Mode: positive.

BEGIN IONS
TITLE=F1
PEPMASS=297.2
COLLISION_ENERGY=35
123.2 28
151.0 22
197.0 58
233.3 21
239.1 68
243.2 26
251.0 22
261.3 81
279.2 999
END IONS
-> Best ion formula, uncertain: C18H33O3+. This scan alone may not settle the call. Retention 4346 s.

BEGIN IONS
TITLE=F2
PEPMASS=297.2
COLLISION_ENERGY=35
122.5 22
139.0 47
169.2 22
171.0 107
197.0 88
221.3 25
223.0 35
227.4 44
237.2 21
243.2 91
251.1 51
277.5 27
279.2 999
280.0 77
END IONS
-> Best ion formula, uncertain: C18H33O3+. This scan alone may not settle the call. Retention 4348 s.

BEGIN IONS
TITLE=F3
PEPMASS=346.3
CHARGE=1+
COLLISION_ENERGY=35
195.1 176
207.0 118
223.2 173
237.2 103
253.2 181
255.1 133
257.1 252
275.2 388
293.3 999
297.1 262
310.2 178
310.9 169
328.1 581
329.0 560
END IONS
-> Best ion formula, uncertain: C18H36NO5+. The call may need more than this one scan. Retention 4357 s.

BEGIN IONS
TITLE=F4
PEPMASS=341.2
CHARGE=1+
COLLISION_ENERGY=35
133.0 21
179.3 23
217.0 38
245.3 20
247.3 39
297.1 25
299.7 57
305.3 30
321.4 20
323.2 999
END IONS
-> Best ion formula, uncertain: C23H33O2+. The call may need more than this one scan. Retention 4358 s.

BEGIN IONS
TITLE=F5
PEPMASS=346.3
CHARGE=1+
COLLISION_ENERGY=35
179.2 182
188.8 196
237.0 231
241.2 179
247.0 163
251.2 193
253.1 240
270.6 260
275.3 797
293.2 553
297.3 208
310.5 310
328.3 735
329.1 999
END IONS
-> Best ion formula, uncertain: C18H36NO5+. The call may need more than this one scan. Retention 4359 s.

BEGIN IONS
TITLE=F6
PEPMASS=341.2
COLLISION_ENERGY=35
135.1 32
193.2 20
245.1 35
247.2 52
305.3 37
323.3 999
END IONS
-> Best ion formula, uncertain: C23H33O2+. The call may need more than this one scan. Retention 4404 s.

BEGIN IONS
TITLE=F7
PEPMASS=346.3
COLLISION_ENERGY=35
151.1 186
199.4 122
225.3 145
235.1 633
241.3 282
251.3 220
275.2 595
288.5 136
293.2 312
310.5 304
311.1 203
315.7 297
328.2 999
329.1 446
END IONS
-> Best ion formula, uncertain: C18H36NO5+. The call may need more than this one scan. Retention 4408 s.

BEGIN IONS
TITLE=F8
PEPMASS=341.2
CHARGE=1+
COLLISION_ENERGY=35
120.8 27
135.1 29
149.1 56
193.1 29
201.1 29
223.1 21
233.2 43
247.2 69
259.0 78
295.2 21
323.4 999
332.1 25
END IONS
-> Best ion formula, uncertain: C23H33O2+. The call may need more than this one scan. Retention 4412 s.

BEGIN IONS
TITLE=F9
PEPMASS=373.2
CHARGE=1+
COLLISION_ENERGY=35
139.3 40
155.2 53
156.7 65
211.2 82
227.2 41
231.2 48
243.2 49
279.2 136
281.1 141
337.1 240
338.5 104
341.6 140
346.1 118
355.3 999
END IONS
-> Best ion formula, uncertain: C23H33O4+. The call may need more than this one scan. Retention 4414 s.

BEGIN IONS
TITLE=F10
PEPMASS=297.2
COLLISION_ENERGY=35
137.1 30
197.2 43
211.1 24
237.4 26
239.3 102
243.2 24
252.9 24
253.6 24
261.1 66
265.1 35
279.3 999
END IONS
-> Best ion formula, uncertain: C18H33O3+. The call may need more than this one scan. Retention 4414 s.

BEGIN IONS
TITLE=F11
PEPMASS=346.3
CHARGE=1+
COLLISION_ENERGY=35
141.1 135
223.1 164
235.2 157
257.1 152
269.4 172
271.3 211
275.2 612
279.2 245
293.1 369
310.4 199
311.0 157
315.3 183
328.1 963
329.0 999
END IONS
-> Best ion formula, uncertain: C18H36NO5+. The call may need more than this one scan. Retention 4432 s.

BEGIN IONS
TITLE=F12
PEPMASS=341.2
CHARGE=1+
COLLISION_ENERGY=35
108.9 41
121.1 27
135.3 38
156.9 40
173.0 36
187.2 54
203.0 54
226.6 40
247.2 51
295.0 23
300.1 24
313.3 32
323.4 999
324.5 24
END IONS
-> Best ion formula, uncertain: C23H33O2+. The call may need more than this one scan. Retention 4437 s.

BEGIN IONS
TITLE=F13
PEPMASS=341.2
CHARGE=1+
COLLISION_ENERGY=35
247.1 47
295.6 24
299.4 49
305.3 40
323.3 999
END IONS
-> Best ion formula, uncertain: C23H33O2+. The call may need more than this one scan. Retention 4438 s.

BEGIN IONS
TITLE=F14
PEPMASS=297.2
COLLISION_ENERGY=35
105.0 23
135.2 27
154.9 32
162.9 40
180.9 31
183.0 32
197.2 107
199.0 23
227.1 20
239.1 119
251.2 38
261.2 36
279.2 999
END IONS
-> Best ion formula, uncertain: C18H33O3+. This scan alone may not settle the call. Retention 4442 s.

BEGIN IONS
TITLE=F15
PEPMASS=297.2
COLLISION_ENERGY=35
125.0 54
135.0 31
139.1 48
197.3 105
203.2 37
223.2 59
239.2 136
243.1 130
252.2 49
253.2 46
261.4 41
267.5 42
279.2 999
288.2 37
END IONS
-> Best ion formula, uncertain: C18H33O3+. This scan alone may not settle the call. Retention 4444 s.

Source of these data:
Mass spectrometer: LTQ-FT (Thermo Fisher Scientific)
Sample: blank injection
Data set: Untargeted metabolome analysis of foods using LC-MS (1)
